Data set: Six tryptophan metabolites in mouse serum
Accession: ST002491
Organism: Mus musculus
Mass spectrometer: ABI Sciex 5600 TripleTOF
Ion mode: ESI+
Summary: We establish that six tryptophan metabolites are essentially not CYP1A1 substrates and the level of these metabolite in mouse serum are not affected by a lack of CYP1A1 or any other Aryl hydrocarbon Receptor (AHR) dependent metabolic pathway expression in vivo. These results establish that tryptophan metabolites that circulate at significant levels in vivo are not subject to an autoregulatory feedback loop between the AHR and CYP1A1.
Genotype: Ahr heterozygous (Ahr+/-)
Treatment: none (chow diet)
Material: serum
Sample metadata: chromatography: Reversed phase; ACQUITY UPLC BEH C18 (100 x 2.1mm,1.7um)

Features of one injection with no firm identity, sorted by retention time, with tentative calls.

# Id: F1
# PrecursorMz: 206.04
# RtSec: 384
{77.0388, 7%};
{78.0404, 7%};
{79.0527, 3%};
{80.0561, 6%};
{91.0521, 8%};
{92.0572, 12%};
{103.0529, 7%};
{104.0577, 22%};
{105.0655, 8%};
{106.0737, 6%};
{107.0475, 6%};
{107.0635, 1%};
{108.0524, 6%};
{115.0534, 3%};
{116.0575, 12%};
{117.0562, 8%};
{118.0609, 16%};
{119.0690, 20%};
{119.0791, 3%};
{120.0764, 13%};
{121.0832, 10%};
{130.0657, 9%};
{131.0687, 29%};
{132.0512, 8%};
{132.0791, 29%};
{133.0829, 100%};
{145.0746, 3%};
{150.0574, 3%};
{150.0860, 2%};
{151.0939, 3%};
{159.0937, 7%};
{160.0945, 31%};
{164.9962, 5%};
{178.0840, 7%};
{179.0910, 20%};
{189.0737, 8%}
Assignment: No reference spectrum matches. No formula scored well. Fragments with one fitting formula: 77.0388 C6H5+.

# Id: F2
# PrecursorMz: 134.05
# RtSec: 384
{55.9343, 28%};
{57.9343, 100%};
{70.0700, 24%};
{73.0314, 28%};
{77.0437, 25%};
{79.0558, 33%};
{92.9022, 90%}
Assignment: Reads as inorganic or metal-containing ion. A better scan would help confirm this. Confidence 0.78.

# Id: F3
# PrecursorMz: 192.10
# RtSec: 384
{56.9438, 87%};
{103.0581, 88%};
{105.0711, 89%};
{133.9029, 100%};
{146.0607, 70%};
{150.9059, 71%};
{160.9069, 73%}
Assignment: Reads as inorganic or metal-containing ion. A better scan would help confirm this. Confidence 0.78.

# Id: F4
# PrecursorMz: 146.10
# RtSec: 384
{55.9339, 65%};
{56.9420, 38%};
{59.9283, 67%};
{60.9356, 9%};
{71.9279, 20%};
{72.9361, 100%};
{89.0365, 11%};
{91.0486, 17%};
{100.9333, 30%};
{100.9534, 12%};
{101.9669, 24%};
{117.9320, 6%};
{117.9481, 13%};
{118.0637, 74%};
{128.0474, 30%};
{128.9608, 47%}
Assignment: Reads as inorganic or metal-containing ion. Confidence 0.80. The spectrum may be mixed.

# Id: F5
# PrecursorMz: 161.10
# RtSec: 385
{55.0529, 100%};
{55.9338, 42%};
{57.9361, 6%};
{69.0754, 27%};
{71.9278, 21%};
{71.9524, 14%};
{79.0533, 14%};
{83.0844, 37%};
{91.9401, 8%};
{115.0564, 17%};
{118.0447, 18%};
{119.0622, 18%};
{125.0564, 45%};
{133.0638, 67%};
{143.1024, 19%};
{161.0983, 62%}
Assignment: Reads as inorganic or metal-containing ion. A better scan would help confirm this. Confidence 0.78.

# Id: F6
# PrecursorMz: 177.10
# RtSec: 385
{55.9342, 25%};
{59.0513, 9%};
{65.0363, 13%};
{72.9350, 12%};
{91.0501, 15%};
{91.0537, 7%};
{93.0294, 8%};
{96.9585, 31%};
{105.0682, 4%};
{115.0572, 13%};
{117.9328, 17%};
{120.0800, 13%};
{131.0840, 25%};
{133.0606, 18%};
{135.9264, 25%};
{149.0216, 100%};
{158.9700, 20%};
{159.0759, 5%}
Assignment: Reads as inorganic or metal-containing ion. A better scan would help confirm this. Confidence 0.78. The spectrum may be mixed.

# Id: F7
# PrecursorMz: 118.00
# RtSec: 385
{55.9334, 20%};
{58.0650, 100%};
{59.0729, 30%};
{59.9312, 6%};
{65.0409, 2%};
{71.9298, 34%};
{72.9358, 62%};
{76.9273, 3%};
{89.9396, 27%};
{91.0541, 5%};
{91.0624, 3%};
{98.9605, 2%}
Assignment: Reads as inorganic or metal-containing ion. Confidence 0.80.

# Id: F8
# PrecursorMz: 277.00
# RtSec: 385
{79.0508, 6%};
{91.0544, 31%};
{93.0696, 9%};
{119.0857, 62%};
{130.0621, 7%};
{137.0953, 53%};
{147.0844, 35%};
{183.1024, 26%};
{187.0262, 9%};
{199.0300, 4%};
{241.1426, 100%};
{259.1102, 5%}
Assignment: Reads as inorganic or metal-containing ion. A better scan would help confirm this. Confidence 0.78.

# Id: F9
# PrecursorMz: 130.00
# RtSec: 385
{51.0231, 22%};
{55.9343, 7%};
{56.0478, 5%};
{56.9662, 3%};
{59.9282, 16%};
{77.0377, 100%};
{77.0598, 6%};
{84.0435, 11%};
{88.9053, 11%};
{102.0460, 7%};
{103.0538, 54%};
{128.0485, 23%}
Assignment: Reads as inorganic or metal-containing ion. A better scan would help confirm this. Confidence 0.78.

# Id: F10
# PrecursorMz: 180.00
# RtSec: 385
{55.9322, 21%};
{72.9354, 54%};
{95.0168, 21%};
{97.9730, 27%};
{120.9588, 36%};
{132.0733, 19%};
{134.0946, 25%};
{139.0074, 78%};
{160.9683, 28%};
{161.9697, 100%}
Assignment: Reads as inorganic or metal-containing ion. Confidence 0.80.

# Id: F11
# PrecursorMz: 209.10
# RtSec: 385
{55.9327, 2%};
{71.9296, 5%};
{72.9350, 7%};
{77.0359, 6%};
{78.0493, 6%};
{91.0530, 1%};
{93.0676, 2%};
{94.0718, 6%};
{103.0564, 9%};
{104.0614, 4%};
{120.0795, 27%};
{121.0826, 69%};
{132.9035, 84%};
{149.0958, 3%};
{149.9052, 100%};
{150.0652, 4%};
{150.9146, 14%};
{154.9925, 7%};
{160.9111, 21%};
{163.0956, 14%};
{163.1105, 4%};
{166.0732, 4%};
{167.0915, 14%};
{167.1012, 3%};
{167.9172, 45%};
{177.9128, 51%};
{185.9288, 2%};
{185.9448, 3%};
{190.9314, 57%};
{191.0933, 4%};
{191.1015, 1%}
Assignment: Reads as inorganic or metal-containing ion. A better scan would help confirm this. Confidence 0.78.

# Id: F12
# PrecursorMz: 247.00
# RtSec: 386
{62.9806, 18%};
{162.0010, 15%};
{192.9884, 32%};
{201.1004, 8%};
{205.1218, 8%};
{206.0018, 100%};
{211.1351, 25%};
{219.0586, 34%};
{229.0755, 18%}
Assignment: Reads as inorganic or metal-containing ion. A better scan would help confirm this. Confidence 0.78.

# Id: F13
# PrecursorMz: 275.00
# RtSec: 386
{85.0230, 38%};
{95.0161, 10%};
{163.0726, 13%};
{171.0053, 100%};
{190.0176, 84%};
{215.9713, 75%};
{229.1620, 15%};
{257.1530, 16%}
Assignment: Reads as inorganic or metal-containing ion. A better scan would help confirm this. Confidence 0.78.

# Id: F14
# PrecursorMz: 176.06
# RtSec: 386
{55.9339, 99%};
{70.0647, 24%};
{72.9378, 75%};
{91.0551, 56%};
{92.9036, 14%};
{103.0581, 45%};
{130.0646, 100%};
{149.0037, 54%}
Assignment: Reads as inorganic or metal-containing ion. A better scan would help confirm this. Confidence 0.78.

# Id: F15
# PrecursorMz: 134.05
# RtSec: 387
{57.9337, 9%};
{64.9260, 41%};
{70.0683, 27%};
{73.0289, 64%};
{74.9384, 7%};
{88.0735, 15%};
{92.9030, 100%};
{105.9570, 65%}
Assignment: Reads as inorganic or metal-containing ion. A better scan would help confirm this. Confidence 0.78.

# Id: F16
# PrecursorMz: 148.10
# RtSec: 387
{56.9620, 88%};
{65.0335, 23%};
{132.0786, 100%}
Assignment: Reads as inorganic or metal-containing ion. A better scan would help confirm this. Confidence 0.78.
